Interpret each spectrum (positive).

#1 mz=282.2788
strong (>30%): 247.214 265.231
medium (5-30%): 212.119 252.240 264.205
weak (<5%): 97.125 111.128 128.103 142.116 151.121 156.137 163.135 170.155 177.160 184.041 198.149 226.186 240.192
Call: Tentative composition C18H36NO+. Some main peaks are unassigned, so the spectrum may be mixed. It comes off at 29.0 min.

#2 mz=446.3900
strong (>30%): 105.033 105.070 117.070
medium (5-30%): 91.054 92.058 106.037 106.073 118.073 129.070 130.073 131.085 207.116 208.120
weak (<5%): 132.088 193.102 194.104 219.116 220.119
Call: Low-mass fragments fit 131.085 C10H11+, 129.070 C10H9+, 117.070 C9H9+, 105.070 C8H9+, 91.054 C7H7+. Possible markers: 91.054 (benzyl or tropylium). It comes off at 28.9 min.

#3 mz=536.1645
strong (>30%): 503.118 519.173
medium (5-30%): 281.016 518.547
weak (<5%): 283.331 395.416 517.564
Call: Likely siloxane background ion. A better scan would help confirm this. Estimated probability 0.93. It comes off at 29.2 min.

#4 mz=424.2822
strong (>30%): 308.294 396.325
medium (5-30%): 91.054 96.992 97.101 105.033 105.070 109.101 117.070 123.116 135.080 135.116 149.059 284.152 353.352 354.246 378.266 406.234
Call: Low-mass fragments fit 123.116 C9H15+, 117.070 C9H9+, 109.101 C8H13+, 105.070 C8H9+, 97.101 C7H13+, 91.054 C7H7+. Possible markers: 91.054 (benzyl or tropylium). It comes off at 28.9 min.

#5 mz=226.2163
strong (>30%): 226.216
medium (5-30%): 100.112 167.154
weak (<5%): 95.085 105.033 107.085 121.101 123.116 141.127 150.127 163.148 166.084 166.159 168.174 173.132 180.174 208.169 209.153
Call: Tentative composition C14H28NO+. The call may need more than this one scan. It comes off at 29.8 min.

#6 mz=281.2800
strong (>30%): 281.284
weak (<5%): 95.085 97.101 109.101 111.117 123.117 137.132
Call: Unknown. It comes off at 30.1 min.

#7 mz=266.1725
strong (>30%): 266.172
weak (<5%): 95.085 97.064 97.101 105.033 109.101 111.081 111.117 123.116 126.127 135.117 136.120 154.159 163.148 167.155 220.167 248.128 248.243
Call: Mass differences fit CH2O2 to 220.167. Tentative composition C13H25NNaO3+. This ion alone may not settle the call. Estimated probability 0.84. It comes off at 29.0 min.

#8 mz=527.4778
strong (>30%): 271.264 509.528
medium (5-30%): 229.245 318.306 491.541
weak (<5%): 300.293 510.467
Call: Composition C31H63N2O4+; not identified further. A better scan would help confirm this. Some main peaks are unassigned, so the spectrum may be mixed. It comes off at 29.0 min.

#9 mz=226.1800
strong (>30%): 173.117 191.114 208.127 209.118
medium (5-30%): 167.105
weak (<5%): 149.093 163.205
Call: Composition C13H24NO2+; not identified further. A better scan would help confirm this. Some main peaks are unassigned, so the spectrum may be mixed. It comes off at 28.7 min.

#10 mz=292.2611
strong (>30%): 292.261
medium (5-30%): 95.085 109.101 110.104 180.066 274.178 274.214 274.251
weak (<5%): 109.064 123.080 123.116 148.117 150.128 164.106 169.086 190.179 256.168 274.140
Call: Mass differences fit H2O to 274.251. Low-mass fragments fit 123.116 C9H15+. It comes off at 30.3 min.

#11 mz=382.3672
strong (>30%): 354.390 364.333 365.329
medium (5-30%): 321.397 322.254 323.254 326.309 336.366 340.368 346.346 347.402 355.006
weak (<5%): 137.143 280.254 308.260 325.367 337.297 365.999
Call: Tentative composition C24H48NO2+. It comes off at 29.9 min.

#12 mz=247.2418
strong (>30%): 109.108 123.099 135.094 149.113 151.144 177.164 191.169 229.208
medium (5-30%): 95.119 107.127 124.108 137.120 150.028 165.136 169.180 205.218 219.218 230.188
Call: Tentative composition C18H31+. Some main peaks are unassigned, so the spectrum may be mixed. It comes off at 28.5 min.

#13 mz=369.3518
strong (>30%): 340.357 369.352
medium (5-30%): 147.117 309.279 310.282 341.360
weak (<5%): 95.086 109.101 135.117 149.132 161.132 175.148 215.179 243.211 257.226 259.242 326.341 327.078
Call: Assigned ions: 259.242 C19H31+, 243.211 C18H27+, 161.132 C12H17+, 147.117 C11H15+, 135.117 C10H15+, 109.101 C8H13+. Tentative composition C27H45+. It comes off at 28.3 min.

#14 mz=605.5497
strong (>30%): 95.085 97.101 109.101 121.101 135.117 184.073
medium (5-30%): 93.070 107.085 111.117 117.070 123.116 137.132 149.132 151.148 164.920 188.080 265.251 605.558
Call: Low-mass fragments fit 135.117 C10H15+, 123.116 C9H15+, 121.101 C9H13+, 111.117 C8H15+, 109.101 C8H13+, 97.101 C7H13+, 95.085 C7H11+, 93.070 C7H9+. It comes off at 30.2 min.

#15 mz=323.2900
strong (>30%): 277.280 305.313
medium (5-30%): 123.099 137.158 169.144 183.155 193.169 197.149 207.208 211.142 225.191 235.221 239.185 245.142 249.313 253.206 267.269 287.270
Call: Mass differences fit 2 H2O to 287.270. Low-mass fragments fit 169.144 C8H17N4+. It comes off at 29.7 min.

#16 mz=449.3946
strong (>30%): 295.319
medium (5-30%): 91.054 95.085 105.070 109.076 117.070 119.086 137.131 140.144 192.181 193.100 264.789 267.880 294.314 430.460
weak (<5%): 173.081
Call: Low-mass fragments fit 140.144 C9H18N+, 119.086 C9H11+, 117.070 C9H9+, 109.076 C6H9N2+, 105.070 C8H9+, 95.085 C7H11+, 91.054 C7H7+. It comes off at 28.7 min.

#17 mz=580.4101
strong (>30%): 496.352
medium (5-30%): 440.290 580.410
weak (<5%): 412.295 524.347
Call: Main product ions: 496.352 C30H46N3O3+, 440.290 C26H38N3O3+. Tentative composition C35H54N3O4+. Estimated probability 0.64. It comes off at 28.4 min.

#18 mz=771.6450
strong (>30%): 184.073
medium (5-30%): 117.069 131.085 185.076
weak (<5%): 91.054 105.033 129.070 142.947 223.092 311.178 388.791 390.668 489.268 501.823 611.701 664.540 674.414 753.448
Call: Low-mass fragments fit 131.085 C10H11+, 117.069 C9H9+. It comes off at 28.8 min.

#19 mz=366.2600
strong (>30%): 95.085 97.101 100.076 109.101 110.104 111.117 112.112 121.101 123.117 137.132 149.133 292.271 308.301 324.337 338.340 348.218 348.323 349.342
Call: Low-mass fragments fit 137.132 C10H17+, 123.117 C9H15+, 121.101 C9H13+, 112.112 C7H14N+, 111.117 C8H15+, 109.101 C8H13+, 97.101 C7H13+, 95.085 C7H11+. It comes off at 30.0 min.

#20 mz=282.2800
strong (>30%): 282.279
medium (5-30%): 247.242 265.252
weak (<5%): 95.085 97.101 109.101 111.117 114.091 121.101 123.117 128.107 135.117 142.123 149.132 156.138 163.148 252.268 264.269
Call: Mass differences fit H2O to 264.269, H2O + NH3 to 247.242. Main product ions: 265.252 C18H33O+, 247.242 C18H31+, 111.117 C8H15+, 109.101 C8H13+, 97.101 C7H13+, 95.085 C7H11+. A weak lead: FA 18:1 amide, C18H35NO, [M+H]+. Estimated probability 0.61. It comes off at 30.0 min.

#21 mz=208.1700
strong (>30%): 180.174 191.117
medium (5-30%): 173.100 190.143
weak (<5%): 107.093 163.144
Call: Composition C13H22NO+; not identified further. A better scan would help confirm this. Some main peaks are unassigned, so the spectrum may be mixed. It comes off at 28.9 min.

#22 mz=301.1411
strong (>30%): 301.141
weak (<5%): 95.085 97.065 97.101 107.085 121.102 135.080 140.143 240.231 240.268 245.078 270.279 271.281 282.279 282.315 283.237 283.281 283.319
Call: Mass differences fit C4H8 to 245.078. Tentative composition C16H22NaO4+. This ion alone may not settle the call. It comes off at 29.4 min.

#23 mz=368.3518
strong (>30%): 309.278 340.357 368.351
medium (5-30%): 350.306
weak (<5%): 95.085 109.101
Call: Mass differences fit CO to 340.357, C3H9N to 309.278. Fragment formulas: 340.357 C22H46NO+, 309.278 C20H37O2+. Tentative composition C23H46NO2+. Estimated probability 0.81. It comes off at 28.6 min.

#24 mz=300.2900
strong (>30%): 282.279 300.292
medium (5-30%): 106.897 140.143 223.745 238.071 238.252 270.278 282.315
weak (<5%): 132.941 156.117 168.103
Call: Mass differences fit H2O to 282.279, CH2O to 270.278. Tentative formulas, best first: C18H38NO2+ (52% of fragment height). The first would be C18H37NO2 as [M+H]+. Assuming C18H38NO2+: main product ions: 282.279 C18H36NO+, 270.278 C17H36NO+, 238.252 C16H32N+. It comes off at 30.3 min.

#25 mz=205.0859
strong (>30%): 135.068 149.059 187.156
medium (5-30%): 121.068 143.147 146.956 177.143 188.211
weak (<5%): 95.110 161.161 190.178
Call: Tentative composition C12H13O3+. A better scan would help confirm this. Some main peaks are unassigned, so the spectrum may be mixed. It comes off at 28.5 min.

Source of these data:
Sample origin: Homo sapiens
Instrument: LTQ Orbitrap Velos
Material: primary human airway epithelial cells
Time: 0 h
Treatment: icMERS-CoV infection
Extract: MPLEx chloroform/methanol, lipid phase
Method: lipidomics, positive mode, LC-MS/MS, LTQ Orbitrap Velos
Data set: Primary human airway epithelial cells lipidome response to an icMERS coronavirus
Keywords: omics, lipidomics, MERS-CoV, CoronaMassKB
